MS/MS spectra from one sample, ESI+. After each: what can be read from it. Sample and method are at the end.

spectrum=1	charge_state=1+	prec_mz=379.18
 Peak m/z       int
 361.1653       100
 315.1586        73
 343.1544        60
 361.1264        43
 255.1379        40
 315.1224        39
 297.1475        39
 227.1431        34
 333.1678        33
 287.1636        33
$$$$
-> Reads as calcium adduct ion (CaC16H34NO4Cl+). (p = 0.55). Elutes at 346 s.

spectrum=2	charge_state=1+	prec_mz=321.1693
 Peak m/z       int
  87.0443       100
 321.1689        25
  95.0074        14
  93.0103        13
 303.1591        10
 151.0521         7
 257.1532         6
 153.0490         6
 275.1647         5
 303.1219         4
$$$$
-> Fragments with one fitting formula: 87.0443 C4H7O2+. Formula: undetermined. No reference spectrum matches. Elutes at 370 s.

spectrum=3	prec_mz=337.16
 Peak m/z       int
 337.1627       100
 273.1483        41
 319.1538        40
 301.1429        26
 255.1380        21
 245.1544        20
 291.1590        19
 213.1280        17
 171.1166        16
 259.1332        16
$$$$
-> Reads as calcium adduct ion (CaC13H31NO4S+). (p = 0.57). Elutes at 363 s.

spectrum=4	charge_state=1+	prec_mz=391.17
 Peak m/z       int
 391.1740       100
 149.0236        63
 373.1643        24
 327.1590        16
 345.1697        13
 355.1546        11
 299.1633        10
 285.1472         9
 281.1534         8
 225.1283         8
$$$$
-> Reads as calcium adduct ion (CaC16H33NO5S+). (p = 0.53). Elutes at 357 s.

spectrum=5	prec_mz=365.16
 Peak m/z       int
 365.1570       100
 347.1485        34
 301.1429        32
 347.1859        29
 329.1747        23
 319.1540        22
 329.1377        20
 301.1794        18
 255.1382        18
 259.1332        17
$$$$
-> Formula: undetermined. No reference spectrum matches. Elutes at 370 s.

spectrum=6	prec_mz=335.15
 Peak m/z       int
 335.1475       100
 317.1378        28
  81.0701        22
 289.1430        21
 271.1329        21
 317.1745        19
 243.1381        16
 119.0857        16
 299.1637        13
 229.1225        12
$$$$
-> Fragments with one fitting formula: 119.0857 C9H11+, 81.0701 C6H9+. Formula: undetermined. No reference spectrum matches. Elutes at 342 s.

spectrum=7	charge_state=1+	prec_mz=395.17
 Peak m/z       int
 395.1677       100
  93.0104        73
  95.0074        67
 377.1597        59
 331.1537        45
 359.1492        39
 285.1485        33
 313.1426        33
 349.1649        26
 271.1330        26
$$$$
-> Formula: undetermined. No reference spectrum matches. Elutes at 362 s.

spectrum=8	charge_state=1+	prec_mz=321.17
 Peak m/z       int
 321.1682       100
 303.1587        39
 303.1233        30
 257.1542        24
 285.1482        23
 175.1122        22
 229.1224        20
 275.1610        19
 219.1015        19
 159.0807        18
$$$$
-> Formula: undetermined. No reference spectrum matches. Elutes at 343 s.

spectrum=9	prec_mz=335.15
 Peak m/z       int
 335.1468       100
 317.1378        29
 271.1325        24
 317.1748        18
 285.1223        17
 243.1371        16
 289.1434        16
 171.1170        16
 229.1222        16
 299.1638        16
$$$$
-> Fragments with one fitting formula: 171.1170 C13H15+. Formula: undetermined. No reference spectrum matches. Elutes at 360 s.

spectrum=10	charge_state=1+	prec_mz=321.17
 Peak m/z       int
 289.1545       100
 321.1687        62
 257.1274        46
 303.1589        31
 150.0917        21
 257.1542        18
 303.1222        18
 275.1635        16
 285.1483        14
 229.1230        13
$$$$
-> Fragments with one fitting formula: 150.0917 C9H12NO+. Formula: undetermined. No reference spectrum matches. Elutes at 351 s.

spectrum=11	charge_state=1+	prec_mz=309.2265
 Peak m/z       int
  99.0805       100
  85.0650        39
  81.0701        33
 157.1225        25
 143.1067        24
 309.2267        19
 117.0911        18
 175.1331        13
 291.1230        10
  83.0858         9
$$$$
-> Fragments with one fitting formula: 117.0911 C6H13O2+, 99.0805 C6H11O+, 85.0650 C5H9O+, 83.0858 C6H11+, 81.0701 C6H9+. Formula: undetermined. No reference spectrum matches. Elutes at 342 s.

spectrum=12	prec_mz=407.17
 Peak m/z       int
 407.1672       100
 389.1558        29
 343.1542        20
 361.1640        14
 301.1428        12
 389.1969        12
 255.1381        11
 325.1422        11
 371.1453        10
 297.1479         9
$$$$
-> Formula: undetermined. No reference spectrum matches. Elutes at 361 s.

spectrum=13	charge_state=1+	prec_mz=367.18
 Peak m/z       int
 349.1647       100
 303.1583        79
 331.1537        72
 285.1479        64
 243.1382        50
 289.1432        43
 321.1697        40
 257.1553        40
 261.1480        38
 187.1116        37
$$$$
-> Reads as calcium adduct ion (CaC18H31O5+). (p = 0.54). Elutes at 370 s.

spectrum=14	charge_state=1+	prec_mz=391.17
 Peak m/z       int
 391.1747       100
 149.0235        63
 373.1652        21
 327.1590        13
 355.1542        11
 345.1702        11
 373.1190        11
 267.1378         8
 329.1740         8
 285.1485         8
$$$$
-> Reads as calcium adduct ion (CaC16H33NO5S+). (p = 0.53). Elutes at 351 s.

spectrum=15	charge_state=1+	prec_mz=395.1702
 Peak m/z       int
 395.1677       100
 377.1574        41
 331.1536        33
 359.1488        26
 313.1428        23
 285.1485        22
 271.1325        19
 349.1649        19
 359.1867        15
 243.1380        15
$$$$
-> Formula: undetermined. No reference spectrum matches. Elutes at 368 s.

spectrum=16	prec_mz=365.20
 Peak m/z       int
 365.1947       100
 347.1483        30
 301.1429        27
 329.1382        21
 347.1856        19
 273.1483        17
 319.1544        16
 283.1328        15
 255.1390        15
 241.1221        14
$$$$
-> Reads as calcium adduct ion (CaC16H36NO3Cl+). (p = 0.65). Elutes at 368 s.

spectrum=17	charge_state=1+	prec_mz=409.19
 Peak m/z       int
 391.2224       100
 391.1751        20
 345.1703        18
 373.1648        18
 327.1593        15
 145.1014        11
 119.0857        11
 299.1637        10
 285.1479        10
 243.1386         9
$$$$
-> Reads as calcium adduct ion (CaC17H36NO5Cl+). A better scan would help confirm this. (p = 0.79). Elutes at 367 s.

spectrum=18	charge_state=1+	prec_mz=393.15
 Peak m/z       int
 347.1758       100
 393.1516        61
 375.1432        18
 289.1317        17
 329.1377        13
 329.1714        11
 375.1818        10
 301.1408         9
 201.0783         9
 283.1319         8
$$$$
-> Reads as calcium adduct ion (CaC15H31NO6S+). A better scan would help confirm this. (p = 0.72). Elutes at 343 s.

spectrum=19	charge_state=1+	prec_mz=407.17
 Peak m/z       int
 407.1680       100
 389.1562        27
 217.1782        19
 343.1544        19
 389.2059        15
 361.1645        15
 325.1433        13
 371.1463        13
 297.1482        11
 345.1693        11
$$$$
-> Formula: undetermined. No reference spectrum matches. Elutes at 349 s.

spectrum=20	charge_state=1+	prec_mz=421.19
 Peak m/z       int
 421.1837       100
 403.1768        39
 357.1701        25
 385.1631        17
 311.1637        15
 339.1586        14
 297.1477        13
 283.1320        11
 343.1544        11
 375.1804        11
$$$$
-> Formula: undetermined. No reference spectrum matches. Elutes at 365 s.

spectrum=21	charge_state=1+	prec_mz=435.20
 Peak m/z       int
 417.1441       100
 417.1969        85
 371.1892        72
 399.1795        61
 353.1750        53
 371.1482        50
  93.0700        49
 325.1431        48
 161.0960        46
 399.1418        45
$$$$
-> Fragments with one fitting formula: 93.0700 C7H9+. Formula: undetermined. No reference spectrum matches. Elutes at 354 s.

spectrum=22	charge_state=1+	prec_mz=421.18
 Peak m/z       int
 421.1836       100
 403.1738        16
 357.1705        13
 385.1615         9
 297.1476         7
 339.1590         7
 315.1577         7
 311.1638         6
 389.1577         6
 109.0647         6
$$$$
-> Fragments with one fitting formula: 109.0647 C7H9O+. Formula: undetermined. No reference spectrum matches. Elutes at 371 s.

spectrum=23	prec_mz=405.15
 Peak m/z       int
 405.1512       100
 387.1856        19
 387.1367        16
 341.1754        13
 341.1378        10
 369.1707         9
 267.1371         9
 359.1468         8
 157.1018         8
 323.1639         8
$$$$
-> Fragments with one fitting formula: 157.1018 C12H13+. Formula: undetermined. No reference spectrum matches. Elutes at 341 s.

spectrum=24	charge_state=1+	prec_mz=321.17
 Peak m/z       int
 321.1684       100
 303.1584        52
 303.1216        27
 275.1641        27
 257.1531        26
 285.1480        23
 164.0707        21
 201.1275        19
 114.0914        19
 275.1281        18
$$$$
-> Fragments with one fitting formula: 114.0914 C6H12NO+. Formula: undetermined. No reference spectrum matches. Elutes at 358 s.

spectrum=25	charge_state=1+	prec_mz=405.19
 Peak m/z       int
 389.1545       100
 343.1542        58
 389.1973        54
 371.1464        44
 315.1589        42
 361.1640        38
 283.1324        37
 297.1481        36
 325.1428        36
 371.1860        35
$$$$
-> Formula: undetermined. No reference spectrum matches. Elutes at 367 s.

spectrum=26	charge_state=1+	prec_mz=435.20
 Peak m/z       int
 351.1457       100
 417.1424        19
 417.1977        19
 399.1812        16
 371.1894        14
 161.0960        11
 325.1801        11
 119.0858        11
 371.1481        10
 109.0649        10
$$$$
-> Fragments with one fitting formula: 119.0858 C9H11+, 109.0649 C7H9O+. Formula: undetermined. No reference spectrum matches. Elutes at 370 s.

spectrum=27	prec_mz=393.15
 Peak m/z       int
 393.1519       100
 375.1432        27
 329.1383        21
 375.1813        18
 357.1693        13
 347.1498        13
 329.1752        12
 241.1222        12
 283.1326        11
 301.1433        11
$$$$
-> Reads as calcium adduct ion (CaC15H31NO6S+). (p = 0.64). Elutes at 350 s.

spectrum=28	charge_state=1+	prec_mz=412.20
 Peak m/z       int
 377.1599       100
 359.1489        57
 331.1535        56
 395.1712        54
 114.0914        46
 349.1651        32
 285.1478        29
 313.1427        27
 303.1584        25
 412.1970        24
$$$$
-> Fragments with one fitting formula: 114.0914 C6H12NO+. Formula: undetermined. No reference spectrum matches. Elutes at 347 s.

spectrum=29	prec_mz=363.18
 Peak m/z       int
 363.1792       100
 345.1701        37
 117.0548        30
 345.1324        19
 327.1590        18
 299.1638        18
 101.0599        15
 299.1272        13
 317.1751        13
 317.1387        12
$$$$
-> Fragments with one fitting formula: 117.0548 C5H9O3+, 101.0599 C5H9O2+. Formula: undetermined. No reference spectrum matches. Elutes at 368 s.

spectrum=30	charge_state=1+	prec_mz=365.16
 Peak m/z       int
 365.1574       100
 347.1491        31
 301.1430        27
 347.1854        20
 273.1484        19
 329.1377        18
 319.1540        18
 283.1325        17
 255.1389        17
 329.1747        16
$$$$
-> Formula: undetermined. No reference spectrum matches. Elutes at 352 s.

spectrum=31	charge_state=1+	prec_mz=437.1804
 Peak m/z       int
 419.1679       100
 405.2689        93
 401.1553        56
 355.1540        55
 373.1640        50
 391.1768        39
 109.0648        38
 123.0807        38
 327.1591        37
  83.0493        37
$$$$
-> Fragments with one fitting formula: 123.0807 C8H11O+, 109.0648 C7H9O+, 83.0493 C5H7O+. Formula: undetermined. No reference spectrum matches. Elutes at 354 s.

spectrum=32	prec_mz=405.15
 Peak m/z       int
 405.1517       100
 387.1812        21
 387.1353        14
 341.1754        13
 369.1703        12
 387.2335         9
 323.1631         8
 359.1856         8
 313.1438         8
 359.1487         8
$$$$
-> Likely metal adduct ion. (p = 0.74). Elutes at 351 s.

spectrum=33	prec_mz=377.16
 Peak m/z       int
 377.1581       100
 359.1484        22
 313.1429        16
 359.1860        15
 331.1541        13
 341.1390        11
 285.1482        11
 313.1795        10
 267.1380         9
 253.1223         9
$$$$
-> Formula: undetermined. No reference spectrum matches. Elutes at 353 s.

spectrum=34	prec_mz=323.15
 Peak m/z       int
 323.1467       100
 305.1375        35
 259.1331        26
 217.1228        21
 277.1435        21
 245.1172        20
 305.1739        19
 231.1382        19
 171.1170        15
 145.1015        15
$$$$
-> Fragments with one fitting formula: 171.1170 C13H15+, 145.1015 C11H13+. Formula: undetermined. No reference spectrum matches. Elutes at 357 s.

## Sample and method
Source given for the study: environmental samples
MS platform: Q Exactive
Material: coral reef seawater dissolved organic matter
Extract: PPL solid phase extraction
Setting: coral reef
Dataset: Coral Reef DOM - HRAMP
